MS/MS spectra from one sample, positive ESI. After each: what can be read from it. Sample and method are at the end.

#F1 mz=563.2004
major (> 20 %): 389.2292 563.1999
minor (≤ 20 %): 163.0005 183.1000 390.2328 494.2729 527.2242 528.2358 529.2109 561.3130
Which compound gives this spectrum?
Losses from the precursor: H2S to 529.2109, HCl to 527.2242. Formula: undetermined. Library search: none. It comes off at 4.4 min.

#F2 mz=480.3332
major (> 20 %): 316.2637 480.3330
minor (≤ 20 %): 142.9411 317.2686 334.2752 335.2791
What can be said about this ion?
Candidate ion formulas, none certain: C27H46NO6+, score 0.50. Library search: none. It comes off at 5.6 min.

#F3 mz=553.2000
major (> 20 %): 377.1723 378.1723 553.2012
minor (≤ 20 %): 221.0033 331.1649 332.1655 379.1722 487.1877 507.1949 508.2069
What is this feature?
Candidate ion formulas, none certain: C23H34N2NaO12+, score 0.13. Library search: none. It comes off at 6.0 min.

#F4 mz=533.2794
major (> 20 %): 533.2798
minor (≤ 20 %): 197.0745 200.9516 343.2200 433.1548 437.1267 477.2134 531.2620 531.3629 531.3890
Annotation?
Tentative composition C35H37N2O3+. It comes off at 8.4 min.

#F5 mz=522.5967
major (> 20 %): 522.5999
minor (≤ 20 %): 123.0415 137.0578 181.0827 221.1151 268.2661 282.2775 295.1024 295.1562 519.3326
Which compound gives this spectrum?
Tentative composition C36H76N+. This scan alone may not settle the call. It comes off at 11.6 min.

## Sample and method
Organism or sample type: Homo sapiens
Mass spectrometer: maXis
Preparation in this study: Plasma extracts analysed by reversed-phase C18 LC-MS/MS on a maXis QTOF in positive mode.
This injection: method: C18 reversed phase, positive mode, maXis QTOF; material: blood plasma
Title: ONR - Human-Plasma - QTOF
Keywords: human, plasma
